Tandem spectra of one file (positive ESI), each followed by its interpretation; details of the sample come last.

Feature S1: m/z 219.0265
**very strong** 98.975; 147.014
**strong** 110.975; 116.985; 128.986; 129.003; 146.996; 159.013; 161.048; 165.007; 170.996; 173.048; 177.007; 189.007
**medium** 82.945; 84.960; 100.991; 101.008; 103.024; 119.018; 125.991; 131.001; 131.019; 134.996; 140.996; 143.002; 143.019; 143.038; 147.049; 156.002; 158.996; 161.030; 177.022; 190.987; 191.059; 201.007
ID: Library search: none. No confident formula. Retention 0.3 min.

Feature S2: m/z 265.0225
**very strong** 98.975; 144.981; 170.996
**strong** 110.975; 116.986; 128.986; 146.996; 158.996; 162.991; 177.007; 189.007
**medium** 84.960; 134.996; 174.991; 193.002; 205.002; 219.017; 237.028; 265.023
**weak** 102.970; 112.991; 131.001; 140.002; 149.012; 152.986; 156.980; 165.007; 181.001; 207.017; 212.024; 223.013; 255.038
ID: Probably not a sample metabolite as such: calcium adduct ion, CaC7H13O8+. (p = 0.97). Retention 0.3 min.

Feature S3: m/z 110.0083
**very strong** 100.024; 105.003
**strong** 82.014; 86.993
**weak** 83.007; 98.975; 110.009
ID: Probably not a sample metabolite as such: magnesium adduct ion, MgC3H4NO2+. (p = 0.96). Retention 0.3 min.

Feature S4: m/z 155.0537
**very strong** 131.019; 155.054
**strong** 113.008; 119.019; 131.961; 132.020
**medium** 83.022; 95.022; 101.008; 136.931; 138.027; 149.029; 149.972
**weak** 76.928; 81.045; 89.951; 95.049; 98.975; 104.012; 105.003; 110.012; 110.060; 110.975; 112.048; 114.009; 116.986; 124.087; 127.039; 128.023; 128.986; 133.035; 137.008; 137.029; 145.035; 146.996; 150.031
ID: Ion formula probably C3H8N4NaO2+. Retention 0.3 min.

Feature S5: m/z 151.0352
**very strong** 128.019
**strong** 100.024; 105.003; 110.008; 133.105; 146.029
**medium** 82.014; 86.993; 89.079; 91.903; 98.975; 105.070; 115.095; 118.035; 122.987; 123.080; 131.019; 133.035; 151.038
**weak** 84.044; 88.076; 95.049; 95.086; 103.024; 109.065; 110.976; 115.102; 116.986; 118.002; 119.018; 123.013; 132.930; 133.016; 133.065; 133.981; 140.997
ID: Probably not a sample metabolite as such: magnesium adduct ion, MgC5H7N2O2+. (p = 0.79). Retention 0.4 min.

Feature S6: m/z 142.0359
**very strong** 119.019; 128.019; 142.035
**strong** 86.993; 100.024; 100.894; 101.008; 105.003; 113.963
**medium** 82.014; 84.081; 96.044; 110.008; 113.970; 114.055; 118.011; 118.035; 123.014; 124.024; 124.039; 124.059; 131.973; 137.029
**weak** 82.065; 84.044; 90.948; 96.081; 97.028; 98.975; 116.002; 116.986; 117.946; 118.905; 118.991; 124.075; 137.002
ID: Probably not a sample metabolite as such: magnesium adduct ion, MgC4H8NO3+. (p = 0.65). Retention 0.4 min.

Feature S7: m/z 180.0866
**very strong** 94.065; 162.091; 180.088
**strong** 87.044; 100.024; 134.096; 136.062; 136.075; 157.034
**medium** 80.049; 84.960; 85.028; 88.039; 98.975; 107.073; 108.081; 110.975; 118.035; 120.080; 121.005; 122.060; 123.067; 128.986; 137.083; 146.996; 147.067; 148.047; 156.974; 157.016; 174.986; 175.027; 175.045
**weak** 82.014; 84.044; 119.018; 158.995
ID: The ion is C6H14NO5+. This scan alone may not settle the call. Retention 0.4 min.

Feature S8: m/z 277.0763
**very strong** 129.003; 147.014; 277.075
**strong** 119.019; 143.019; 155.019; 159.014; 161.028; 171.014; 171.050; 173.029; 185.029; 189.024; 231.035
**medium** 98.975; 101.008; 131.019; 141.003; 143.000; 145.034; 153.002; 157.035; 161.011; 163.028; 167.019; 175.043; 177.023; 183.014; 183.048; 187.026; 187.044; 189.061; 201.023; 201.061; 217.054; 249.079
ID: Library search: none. No confident formula. Neutral losses: C2H6O to 231.035, C6H10O4 to 131.019. Retention 0.4 min.

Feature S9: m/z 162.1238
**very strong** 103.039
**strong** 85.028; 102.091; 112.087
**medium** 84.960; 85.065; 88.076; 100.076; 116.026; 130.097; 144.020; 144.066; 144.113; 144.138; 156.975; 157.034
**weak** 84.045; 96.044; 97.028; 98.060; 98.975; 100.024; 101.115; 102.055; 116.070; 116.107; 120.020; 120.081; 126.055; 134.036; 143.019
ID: Ion formula probably C6H16N3O2+. Retention 0.4 min.

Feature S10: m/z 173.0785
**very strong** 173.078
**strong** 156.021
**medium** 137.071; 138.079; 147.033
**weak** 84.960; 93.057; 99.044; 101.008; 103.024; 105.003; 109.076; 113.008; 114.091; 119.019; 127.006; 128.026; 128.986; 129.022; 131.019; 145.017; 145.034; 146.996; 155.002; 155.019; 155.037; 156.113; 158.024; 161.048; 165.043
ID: Ion formula probably C6H14NaO4+. This ion alone may not settle the call. Retention 0.4 min.

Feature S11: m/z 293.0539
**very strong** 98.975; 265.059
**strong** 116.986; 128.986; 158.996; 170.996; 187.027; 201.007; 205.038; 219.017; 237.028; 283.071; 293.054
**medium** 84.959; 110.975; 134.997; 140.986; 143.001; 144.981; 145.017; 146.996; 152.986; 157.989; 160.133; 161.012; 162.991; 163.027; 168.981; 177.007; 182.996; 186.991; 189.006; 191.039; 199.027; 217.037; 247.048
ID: Probably not a sample metabolite as such: calcium adduct ion, CaC9H17O8+. (p = 0.96). Retention 0.4 min.

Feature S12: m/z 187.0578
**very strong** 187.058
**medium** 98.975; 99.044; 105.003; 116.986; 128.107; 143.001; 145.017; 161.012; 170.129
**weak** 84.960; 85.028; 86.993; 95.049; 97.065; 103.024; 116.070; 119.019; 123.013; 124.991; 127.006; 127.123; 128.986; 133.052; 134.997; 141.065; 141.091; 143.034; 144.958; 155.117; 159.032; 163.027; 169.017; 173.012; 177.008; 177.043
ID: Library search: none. No confident formula. Retention 0.4 min.

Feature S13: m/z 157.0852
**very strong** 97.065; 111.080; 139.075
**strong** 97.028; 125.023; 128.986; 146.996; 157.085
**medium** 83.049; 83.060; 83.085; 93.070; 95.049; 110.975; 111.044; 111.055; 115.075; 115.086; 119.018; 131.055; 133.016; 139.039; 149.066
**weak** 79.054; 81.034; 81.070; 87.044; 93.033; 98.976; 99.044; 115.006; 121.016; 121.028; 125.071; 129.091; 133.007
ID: Ion C8H13O3+, likely [M+H]+ of C8H12O3; structure open. This scan alone may not settle the call. (p = 0.75). Retention 0.4 min.

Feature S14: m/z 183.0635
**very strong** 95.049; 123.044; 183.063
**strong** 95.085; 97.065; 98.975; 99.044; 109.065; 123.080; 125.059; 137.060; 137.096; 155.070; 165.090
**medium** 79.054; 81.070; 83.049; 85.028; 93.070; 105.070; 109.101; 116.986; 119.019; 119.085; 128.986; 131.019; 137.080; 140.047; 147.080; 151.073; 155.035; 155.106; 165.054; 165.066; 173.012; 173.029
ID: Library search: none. No confident formula. Low-mass fragments fit 155.070 C8H11O3+, 125.059 C7H9O2+, 123.080 C8H11O+, 123.044 C7H7O2+, 109.065 C7H9O+, 99.044 C5H7O2+, 97.065 C6H9O+, 95.049 C6H7O+. Retention 0.4 min.

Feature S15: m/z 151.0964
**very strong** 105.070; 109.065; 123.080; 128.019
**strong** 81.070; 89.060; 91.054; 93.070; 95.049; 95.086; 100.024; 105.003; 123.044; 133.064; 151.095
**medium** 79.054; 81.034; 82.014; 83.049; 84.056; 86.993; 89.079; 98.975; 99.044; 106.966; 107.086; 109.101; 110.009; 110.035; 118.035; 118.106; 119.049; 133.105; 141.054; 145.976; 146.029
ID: Ion formula probably C6H15O4+. Retention 0.5 min.

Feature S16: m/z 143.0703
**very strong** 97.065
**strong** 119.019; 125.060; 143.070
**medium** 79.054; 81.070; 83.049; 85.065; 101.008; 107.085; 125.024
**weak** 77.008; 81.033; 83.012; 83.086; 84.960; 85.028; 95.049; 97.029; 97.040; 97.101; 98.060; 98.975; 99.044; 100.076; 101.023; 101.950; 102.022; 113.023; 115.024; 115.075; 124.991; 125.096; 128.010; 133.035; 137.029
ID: Ion C7H11O3+, likely [M+H]+ of C7H10O3; structure open. (p = 0.71). Retention 0.5 min.

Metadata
Source given for the study: Homo sapiens
MS platform: Q Exactive
Sample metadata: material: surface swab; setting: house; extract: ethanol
Data set: Homechem LCMS data
